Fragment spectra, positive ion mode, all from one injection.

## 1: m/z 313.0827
ABUNDANT at m/z 140.0164 [C6H6NOS+],166.0308 [C8H8NOS+],208.0408.
LESS ABUNDANT at m/z 167.0336,182.0243,209.0388.
LOW ABUNDANCE at m/z 116.9884,138.0372 [C7H8NS+],141.0179,149.0011 [C3H5N2O3S+],184.0405,194.0330,201.0085,226.0691 [C10H12NO5+].
Call: Likely Acetaminophen mercapturate, CC(=O)Nc1ccc(O)c(SCC(NC(C)=O)C(=O)O)c1 (C13H16N2O5S, [M+H]+). (p = 0.77). tR 1.4 min.
Possible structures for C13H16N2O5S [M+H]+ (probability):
- Acetaminophen mercapturate, CC(=O)Nc1ccc(O)c(SCC(NC(C)=O)C(=O)O)c1 77%
- not listed 23%

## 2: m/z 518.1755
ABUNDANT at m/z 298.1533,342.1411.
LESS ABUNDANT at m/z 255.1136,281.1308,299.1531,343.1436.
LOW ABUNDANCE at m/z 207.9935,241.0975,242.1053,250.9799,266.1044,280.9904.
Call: Candidate ion formulas, none certain: C20H34NNaO11P+, score 0.18. tR 2.2 min.

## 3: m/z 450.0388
ABUNDANT at m/z 236.0351.
LESS ABUNDANT at m/z 135.0543 [C7H7N2O+],136.0723,205.0720,237.0374,370.0803 [C16H15F3N3O2S+].
LOW ABUNDANCE at m/z 147.0458,204.0602,222.0650,273.0707 [C11H14FN2O3S+],336.1015,337.1026,338.1054,371.0881.
Call: [M+H]+ of C16H14F3N3O5S2; a weak lead is Cc1c(OCC(F)(F)F)ccnc1CSc1nc2ccc(OS(=O)(=O)O)cc2[nH]1 or something close to it. Likely class: Benzimidazoles. (p = 0.52). tR 3.5 min.
Possible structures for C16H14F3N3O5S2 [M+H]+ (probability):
- Cc1c(OCC(F)(F)F)ccnc1CSc1nc2ccc(OS(=O)(=O)O)cc2[nH]1 39%
- Cc1c(OCC(F)(F)F)ccnc1CSc1nc2c(OS(=O)(=O)O)cccc2[nH]1 29%
- not listed 32%

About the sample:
Species: Homo sapiens
Mass spectrometer: maXis
Material: plasma
Data set: S aureus infection biomarkers
